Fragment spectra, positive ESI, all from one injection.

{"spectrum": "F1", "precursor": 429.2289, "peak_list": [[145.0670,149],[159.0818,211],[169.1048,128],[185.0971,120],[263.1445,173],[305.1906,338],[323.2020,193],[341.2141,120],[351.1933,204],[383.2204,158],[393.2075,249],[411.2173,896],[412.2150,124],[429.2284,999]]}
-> Best ion formula, uncertain: C25H33O6+. Eluted at 278 s.
Assigned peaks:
  185.0971 C13H13O+
  263.1445 C19H19O+
  305.1906 C22H25O+
  323.2020 C22H27O2+
  351.1933 C23H27O3+ (C2H6O3 lost)
  383.2204 C24H31O4+ (CH2O2 lost)
  393.2075 C25H29O4+ (2 H2O lost)
  411.2173 C25H31O5+ (H2O lost)
  429.2284 precursor

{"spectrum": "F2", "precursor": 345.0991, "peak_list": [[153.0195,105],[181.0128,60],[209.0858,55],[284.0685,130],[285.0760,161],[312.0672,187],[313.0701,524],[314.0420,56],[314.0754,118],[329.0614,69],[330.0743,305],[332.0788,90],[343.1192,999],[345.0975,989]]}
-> Composition C18H17O7+; not identified further. Eluted at 295 s.

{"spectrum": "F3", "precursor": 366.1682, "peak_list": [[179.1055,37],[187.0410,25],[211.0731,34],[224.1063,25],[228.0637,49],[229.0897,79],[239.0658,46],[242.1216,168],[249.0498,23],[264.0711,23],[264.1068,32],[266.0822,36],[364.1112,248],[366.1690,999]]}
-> Composition C20H25NNaO4+; not identified further. This ion alone may not settle the call. Eluted at 330 s.

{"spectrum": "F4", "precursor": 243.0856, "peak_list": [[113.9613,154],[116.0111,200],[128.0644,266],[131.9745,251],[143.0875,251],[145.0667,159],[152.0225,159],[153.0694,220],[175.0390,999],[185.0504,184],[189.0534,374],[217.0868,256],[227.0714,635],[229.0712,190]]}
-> Mass differences fit 3 H2O to 189.0534, C3H9NO2 to 152.0225. No formula scored well. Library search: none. Eluted at 356 s.

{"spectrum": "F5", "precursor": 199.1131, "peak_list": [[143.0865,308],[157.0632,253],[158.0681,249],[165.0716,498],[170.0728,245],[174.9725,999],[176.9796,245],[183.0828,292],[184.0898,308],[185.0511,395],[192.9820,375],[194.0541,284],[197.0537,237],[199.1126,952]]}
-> Composition C14H15O+; not identified further. This scan alone may not settle the call. Much of the strong signal is not assigned to this ion. Eluted at 372 s.

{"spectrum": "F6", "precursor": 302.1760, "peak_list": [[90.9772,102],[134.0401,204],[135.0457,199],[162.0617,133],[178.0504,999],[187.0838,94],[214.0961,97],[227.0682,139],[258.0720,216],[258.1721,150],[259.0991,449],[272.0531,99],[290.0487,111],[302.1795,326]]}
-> Best ion formula, uncertain: C18H24NO3+. This scan alone may not settle the call. Much of the strong signal is not assigned to this ion. Eluted at 403 s.

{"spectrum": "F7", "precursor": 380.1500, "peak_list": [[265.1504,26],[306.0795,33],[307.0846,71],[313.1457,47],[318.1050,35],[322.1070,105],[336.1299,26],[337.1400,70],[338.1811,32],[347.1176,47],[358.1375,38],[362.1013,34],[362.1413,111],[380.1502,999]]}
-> Best ion formula, uncertain: C22H22NO5+. Eluted at 410 s.

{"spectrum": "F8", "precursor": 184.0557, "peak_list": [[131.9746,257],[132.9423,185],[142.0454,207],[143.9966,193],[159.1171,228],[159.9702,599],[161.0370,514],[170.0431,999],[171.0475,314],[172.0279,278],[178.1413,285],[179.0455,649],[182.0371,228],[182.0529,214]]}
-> Mass differences fit C2H2O to 142.0454. No formula scored well. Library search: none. Eluted at 413 s.

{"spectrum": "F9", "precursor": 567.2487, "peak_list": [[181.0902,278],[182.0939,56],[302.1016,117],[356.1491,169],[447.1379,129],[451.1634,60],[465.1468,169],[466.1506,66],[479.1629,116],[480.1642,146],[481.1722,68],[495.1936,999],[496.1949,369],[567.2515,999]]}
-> Formula candidates: C26H39N4O8S+ (score 0.12, explains 100%). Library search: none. Eluted at 418 s.

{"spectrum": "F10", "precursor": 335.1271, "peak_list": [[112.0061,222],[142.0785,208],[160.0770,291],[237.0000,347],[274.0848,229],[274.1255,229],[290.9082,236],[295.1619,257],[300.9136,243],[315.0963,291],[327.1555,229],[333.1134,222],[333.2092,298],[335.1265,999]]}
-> Best ion formula, uncertain: C19H20NaO4+. This ion alone may not settle the call. Much of the strong signal is not assigned to this ion. Eluted at 426 s.

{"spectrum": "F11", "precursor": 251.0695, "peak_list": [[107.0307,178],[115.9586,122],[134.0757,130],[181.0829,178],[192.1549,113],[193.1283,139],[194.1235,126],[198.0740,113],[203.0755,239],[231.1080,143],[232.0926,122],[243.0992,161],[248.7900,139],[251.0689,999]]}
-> Best ion formula, uncertain: C14H12NaO3+. This ion alone may not settle the call. Much of the strong signal is not assigned to this ion. Eluted at 431 s.

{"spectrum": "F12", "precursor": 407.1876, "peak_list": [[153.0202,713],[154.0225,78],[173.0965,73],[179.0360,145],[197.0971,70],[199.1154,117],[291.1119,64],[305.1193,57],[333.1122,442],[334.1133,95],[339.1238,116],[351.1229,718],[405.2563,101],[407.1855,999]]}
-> [M+H]+ of C25H26O5; a weak lead is Sigmoidin E, CC(C)=CCc1cc(C2CC(=O)c3c(O)cc(O)cc3O2)cc2c1OC(C)(C)C=C2 or something close to it. Eluted at 458 s.
Assigned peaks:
  173.0965 C12H13O+
  197.0971 C14H13O+
  305.1193 C20H17O3+
  333.1122 C21H17O4+ (C4H10O lost)
  339.1238 C20H19O5+ (C5H8 lost)
  351.1229 C21H19O5+ (C4H8 lost)
  407.1855 precursor
Ranked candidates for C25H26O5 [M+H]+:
  Sigmoidin E, CC(C)=CCc1cc(C2CC(=O)c3c(O)cc(O)cc3O2)cc2c1OC(C)(C)C=C2 (31%)
  something else (69%)

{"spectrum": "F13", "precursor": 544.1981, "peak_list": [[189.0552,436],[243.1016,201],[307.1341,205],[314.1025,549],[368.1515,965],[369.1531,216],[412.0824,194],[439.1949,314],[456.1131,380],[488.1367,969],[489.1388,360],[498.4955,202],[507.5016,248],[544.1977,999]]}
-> Best ion formula, uncertain: C31H30NO8+. Eluted at 461 s.
Assigned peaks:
  189.0552 C11H9O3+
  243.1016 C15H15O3+
  307.1341 C20H19O3+
  314.1025 C17H16NO5+
  368.1515 C21H22NO5+
  412.0824 C24H14NO6+
  488.1367 C27H22NO8+ (C4H8 lost)
  544.1977 precursor
Ranked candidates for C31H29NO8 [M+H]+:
  COc1cc2oc(=O)ccc2cc1C(C=C(C)C)c1c(OC)cc2c(c1O)c(=O)c1ccc(O)c(OC)c1n2C (30%)
  COc1cc2oc(=O)ccc2cc1C(C=C(C)C)c1c(OC)cc2[nH]c3c(OC)c(OC)ccc3c(=O)c2c1O (5%)
  COc1cc2oc(=O)ccc2cc1C(C=C(C)C)c1c(O)cc2c(c1O)c(=O)c1ccc(OC)c(OC)c1n2C (5%)
  something else (60%)

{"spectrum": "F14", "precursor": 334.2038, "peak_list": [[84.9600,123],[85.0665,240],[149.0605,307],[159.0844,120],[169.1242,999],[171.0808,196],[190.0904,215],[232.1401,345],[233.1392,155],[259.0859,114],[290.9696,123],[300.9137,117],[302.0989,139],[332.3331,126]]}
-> Best ion formula, uncertain: C19H28NO4+. This scan alone may not settle the call. Much of the strong signal is not assigned to this ion. Eluted at 474 s.

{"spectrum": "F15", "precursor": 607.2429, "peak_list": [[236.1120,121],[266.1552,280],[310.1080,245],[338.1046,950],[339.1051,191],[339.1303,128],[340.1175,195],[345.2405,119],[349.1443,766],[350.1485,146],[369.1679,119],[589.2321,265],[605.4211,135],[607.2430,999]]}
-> Best ion formula, uncertain: C36H35N2O7+. Eluted at 495 s.
Assigned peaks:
  236.1120 C9H18NO6+
  266.1552 C18H20NO+
  310.1080 C18H16NO4+
  340.1175 C19H18NO5+
  349.1443 C22H21O4+
  589.2321 C36H33N2O6+ (H2O lost)
  607.2430 precursor
Ranked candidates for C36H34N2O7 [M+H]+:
  Cancentrine, COc1ccc2c(c1O)Oc1c(OC)ccc3c1C1=C2C(=O)C2(CC4C5Cc6ccc(OC)c7c6C4(CCN5C)C2O7)N1CC3 (38%)
  COc1ccc2c(c1O)Oc1c(OC)ccc3c1C1=C2C(O)C2(C=C4C5Cc6ccc(OC)c7c6C4(CCN5C)C2O7)N1CC3 (in silico) (3%)
  something else (59%)

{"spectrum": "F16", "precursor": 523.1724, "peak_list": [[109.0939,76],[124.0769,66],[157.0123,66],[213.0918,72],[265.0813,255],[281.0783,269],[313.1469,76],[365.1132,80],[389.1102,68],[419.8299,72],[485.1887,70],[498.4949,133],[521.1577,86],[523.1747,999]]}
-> Small ions: 124.0769 C7H10NO+. No formula scored well. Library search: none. Eluted at 497 s.

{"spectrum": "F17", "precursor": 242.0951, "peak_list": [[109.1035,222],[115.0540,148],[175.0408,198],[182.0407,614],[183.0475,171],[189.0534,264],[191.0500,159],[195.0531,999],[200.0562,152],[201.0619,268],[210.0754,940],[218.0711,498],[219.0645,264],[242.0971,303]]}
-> Small ions: 115.0540 C9H7+. No formula scored well. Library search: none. Eluted at 501 s.

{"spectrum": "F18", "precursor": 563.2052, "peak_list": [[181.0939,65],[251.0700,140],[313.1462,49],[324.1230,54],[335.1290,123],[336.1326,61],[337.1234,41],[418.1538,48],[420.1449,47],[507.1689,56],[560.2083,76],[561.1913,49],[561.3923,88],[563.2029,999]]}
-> Composition C33H32NaO7+; not identified further. This ion alone may not settle the call. Eluted at 505 s.

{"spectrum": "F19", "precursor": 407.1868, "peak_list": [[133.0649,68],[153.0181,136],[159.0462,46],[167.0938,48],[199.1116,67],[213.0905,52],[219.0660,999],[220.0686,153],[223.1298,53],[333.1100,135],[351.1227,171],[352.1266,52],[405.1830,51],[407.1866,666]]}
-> Ion C25H27O5+, likely [M+H]+ of C25H26O5; structure open. Eluted at 514 s.
Assigned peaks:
  133.0649 C9H9O+
  153.0181 C7H5O4+
  199.1116 C14H15O+
  213.0905 C14H13O2+
  219.0660 C12H11O4+
  333.1100 C21H17O4+ (C4H10O lost)
  351.1227 C21H19O5+ (C4H8 lost)
Ranked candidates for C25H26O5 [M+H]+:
  CC(C)=CCc1cccc(C2CC(=O)c3c(O)cc4c(c3O2)C=CC(C)(C)O4)c1O (8%)
  CC(C)=CCc1cc(C2CC(=O)c3c(O)cc4c(c3O2)C=CC(C)(C)O4)ccc1O (5%)
  something else (87%)

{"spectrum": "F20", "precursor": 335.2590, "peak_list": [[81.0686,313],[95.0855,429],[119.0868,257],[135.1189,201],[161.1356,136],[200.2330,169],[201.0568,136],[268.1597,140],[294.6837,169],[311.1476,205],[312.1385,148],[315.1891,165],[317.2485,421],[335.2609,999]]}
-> Composition C21H35O3+; not identified further. Eluted at 523 s.

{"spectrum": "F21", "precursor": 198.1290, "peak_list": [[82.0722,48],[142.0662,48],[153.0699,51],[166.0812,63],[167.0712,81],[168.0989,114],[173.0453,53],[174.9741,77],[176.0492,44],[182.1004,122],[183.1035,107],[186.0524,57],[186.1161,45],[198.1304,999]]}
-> Mass differences fit C2H7N to 153.0699, C4H8 to 142.0662. No formula scored well. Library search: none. Eluted at 538 s.

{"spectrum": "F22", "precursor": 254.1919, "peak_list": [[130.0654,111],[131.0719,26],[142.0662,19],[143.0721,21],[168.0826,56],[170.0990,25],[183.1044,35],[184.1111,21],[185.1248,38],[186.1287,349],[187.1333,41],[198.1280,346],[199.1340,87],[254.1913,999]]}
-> Best ion formula, uncertain: C18H24N+. Eluted at 539 s.
Assigned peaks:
  130.0654 C9H8N+
  142.0662 C10H8N+
  184.1111 C13H14N+ (C5H10 lost)
  186.1287 C13H16N+ (C5H8 lost)
  198.1280 C14H16N+ (C4H8 lost)
  254.1913 precursor

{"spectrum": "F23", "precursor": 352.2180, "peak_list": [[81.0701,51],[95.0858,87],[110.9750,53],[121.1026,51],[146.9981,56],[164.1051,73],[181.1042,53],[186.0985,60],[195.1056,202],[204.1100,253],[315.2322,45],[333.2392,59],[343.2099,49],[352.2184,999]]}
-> Small ions: 95.0858 C7H11+, 81.0701 C6H9+. No formula scored well. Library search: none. Eluted at 548 s.

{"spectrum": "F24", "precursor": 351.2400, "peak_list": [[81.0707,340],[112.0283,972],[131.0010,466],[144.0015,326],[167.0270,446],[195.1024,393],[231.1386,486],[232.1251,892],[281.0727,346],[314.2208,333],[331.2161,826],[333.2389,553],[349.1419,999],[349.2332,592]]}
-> Small ions: 81.0707 C6H9+. No formula scored well. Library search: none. Eluted at 551 s.

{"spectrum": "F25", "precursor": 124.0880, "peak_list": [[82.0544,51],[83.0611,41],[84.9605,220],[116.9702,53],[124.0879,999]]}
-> Best ion formula, uncertain: C6H10N3+. This scan alone may not settle the call. Eluted at 568 s.

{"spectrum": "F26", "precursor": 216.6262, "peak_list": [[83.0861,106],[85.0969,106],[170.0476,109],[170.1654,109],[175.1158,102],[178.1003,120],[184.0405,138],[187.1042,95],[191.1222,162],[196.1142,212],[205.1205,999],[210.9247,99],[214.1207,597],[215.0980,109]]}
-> No formula scored well. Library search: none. Eluted at 584 s.

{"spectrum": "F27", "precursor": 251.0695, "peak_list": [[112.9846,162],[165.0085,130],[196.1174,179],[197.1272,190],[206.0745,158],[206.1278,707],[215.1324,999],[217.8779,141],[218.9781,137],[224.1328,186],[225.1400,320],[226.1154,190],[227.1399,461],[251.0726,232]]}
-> Best ion formula, uncertain: C14H12NaO3+. This ion alone may not settle the call. Much of the strong signal is not assigned to this ion. Eluted at 620 s.

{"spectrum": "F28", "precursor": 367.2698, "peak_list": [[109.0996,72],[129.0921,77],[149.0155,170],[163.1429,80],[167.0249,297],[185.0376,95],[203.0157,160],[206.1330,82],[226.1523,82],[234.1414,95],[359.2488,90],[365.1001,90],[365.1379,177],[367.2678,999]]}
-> Small ions: 163.1429 C7H19N2O2+, 129.0921 C7H13O2+. No formula scored well. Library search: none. Eluted at 623 s.

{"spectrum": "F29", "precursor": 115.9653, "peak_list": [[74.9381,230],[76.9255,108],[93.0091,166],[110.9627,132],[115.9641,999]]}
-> Reads as inorganic or metal-containing ion. This scan alone may not settle the call. Eluted at 637 s.

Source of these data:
Sample origin: Citrus sinensis
Instrument: maXis 4G
Preparation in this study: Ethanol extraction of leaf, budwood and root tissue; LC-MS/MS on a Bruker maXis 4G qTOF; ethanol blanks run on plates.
Material: Roots
Strain: Hamlin scion
Setting: orchard grove
Genotype: rootstock Swingle
Health: Survivor
Disease rating: 1
Extract: ethanol
Dataset: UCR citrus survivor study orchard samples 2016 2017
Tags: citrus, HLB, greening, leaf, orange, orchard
